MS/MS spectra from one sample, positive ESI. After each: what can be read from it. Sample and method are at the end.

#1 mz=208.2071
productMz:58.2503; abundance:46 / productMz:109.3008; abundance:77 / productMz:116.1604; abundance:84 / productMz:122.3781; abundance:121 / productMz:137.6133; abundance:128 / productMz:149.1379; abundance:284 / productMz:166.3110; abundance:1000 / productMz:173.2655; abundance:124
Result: Ion formula probably C14H26N+. A better scan would help confirm this. Much of the strong signal is not assigned to this ion. Retention time: 30.0 min.

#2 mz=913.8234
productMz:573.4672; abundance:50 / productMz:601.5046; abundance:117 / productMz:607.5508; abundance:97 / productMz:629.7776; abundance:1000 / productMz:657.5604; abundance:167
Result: Composition C57H110NaO6+; not identified further. This ion alone may not settle the call. Retention time: 29.7 min.

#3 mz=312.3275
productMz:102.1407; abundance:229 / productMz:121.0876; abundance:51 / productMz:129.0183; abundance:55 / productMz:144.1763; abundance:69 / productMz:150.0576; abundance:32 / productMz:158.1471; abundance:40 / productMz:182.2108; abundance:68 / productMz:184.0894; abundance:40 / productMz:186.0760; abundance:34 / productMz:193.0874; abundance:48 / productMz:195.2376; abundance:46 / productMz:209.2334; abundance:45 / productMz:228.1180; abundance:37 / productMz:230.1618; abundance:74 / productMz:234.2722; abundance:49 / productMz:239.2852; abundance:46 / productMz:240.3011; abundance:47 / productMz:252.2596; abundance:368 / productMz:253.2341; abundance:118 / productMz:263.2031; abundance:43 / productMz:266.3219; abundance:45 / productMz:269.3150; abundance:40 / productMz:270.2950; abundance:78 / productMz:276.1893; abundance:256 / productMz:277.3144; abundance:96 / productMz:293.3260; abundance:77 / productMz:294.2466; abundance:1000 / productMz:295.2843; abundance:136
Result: Ion formula probably C20H42NO+. A better scan would help confirm this. Much of the strong signal is not assigned to this ion. Retention time: 30.0 min.

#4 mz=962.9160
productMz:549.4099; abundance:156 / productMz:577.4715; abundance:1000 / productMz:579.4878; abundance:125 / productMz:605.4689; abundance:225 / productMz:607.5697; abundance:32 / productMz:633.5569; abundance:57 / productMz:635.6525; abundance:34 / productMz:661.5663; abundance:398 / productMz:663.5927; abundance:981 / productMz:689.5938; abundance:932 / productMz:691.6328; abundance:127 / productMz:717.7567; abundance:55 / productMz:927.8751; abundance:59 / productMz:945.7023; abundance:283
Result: Ion formula probably C61H120NO6+. Much of the strong signal is not assigned to this ion. Retention time: 30.1 min.

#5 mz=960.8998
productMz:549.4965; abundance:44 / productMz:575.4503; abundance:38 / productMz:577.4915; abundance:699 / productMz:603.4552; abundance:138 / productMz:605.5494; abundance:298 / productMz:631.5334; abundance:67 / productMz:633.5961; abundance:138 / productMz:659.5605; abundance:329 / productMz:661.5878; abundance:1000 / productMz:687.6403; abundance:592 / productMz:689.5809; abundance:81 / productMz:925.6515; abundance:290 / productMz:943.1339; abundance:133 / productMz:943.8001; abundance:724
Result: Ion formula probably C61H118NO6+. Much of the strong signal is not assigned to this ion. Retention time: 29.6 min.

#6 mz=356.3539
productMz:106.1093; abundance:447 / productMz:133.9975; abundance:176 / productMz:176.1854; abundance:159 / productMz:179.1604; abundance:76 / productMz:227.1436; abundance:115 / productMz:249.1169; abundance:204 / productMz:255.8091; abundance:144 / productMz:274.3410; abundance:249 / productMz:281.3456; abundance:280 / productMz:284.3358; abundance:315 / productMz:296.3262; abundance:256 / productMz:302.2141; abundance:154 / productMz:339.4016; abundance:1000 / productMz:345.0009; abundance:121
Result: Ion formula probably C22H46NO2+. A better scan would help confirm this. Retention time: 29.9 min.

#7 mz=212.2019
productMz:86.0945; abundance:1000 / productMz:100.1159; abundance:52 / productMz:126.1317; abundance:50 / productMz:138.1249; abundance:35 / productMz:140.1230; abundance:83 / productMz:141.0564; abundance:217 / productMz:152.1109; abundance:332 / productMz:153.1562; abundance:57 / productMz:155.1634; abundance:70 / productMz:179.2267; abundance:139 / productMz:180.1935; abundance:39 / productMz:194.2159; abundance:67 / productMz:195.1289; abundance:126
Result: Ion formula probably C13H26NO+. A better scan would help confirm this. Much of the strong signal is not assigned to this ion. Retention time: 29.8 min.

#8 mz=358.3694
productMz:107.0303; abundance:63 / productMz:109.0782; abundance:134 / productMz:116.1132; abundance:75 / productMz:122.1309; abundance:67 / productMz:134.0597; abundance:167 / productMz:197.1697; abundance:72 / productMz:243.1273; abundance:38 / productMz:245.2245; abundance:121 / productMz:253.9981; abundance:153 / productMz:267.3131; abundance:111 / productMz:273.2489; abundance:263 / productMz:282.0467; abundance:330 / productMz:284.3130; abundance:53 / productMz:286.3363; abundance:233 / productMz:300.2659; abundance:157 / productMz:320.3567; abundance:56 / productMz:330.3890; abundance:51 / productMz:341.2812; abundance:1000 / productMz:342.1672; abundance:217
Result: Ion formula probably C22H48NO2+. A better scan would help confirm this. Retention time: 30.0 min.

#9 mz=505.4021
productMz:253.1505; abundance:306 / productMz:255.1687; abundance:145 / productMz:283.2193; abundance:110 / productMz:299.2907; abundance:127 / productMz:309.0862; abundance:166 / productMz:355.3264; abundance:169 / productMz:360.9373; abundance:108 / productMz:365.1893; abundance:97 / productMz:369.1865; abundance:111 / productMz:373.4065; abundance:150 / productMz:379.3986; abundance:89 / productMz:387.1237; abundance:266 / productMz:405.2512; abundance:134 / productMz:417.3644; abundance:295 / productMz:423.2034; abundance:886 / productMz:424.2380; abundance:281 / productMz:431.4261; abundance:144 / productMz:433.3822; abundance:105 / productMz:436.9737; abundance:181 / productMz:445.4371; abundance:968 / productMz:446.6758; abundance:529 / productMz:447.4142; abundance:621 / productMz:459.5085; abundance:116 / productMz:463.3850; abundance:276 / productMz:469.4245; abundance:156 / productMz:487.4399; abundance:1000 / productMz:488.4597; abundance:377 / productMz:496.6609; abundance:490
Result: Ion formula probably C30H53N2O4+. A better scan would help confirm this. Much of the strong signal is not assigned to this ion. Retention time: 29.8 min.

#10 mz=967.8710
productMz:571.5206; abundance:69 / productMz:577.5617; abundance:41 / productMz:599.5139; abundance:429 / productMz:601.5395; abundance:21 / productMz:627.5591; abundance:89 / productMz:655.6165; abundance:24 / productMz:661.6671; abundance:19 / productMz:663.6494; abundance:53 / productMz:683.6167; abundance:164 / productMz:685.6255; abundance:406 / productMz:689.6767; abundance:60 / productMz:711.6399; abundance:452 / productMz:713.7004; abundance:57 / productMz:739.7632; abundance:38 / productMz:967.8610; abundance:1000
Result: Composition C61H116NaO6+; not identified further. This ion alone may not settle the call. Retention time: 30.1 min.

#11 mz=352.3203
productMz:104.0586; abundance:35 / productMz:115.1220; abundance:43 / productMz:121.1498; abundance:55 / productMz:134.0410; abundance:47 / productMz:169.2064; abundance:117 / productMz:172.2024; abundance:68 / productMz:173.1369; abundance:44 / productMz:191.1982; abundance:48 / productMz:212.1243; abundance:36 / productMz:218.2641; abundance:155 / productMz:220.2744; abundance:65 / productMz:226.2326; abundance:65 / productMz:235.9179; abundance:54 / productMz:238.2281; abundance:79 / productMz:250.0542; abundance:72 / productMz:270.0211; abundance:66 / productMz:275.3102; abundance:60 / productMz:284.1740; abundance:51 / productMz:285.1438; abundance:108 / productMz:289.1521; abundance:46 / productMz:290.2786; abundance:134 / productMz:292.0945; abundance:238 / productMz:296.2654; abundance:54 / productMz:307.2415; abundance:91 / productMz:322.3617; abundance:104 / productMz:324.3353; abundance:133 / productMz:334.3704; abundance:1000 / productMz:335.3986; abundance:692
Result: Ion formula probably C20H43NNaO2+. This ion alone may not settle the call. Much of the strong signal is not assigned to this ion. Retention time: 29.9 min.

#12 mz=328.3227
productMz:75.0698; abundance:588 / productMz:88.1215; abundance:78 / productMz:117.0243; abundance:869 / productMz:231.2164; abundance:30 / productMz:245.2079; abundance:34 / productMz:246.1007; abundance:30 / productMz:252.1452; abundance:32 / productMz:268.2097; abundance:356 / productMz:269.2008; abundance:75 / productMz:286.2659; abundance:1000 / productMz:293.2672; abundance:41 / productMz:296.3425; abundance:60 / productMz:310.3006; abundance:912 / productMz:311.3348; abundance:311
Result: Ion formula probably C20H42NO2+. Much of the strong signal is not assigned to this ion. Retention time: 29.9 min.

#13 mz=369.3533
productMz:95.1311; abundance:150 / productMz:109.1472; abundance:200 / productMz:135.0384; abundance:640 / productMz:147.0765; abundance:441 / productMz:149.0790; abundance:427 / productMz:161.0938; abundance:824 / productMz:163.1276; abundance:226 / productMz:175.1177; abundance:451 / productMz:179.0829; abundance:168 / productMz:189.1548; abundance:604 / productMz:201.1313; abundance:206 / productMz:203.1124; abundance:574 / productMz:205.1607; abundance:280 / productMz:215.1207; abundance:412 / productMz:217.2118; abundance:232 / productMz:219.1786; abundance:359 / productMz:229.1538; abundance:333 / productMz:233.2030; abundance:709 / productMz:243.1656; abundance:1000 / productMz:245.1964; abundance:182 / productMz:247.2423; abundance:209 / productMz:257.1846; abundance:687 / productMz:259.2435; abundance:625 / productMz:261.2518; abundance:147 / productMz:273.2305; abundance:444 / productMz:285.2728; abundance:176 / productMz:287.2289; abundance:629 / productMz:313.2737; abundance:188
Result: Composition C27H45+; not identified further. A better scan would help confirm this. Much of the strong signal is not assigned to this ion. Retention time: 29.7 min.

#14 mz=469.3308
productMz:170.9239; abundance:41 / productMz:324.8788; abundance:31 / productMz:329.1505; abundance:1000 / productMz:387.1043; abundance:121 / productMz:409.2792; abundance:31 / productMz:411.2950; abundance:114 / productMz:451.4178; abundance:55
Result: Ion formula probably C28H46NaO4+. A better scan would help confirm this. Much of the strong signal is not assigned to this ion. Retention time: 30.1 min.

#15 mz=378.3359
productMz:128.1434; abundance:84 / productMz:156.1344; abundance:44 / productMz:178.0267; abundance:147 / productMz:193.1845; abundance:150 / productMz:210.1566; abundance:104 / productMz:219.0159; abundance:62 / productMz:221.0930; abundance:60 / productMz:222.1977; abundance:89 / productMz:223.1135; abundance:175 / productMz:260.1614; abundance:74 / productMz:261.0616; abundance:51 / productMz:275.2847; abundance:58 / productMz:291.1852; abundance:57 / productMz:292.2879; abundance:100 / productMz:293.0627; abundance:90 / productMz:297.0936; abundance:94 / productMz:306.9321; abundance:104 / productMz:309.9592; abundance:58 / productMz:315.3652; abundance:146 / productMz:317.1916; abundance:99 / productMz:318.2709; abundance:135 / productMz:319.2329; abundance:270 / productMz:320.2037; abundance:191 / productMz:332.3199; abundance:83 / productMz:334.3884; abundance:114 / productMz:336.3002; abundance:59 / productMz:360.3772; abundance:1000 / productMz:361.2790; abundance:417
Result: Composition C22H45NNaO2+; not identified further. This ion alone may not settle the call. Much of the strong signal is not assigned to this ion. Retention time: 29.8 min.

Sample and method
Organism or sample type: Homo sapiens
Acquired on: LTQ Orbitrap Velos
Time: 48 h
Strain: HEK293T
Material: cells
Treatment: viral protein NSP11 plasmid
Title: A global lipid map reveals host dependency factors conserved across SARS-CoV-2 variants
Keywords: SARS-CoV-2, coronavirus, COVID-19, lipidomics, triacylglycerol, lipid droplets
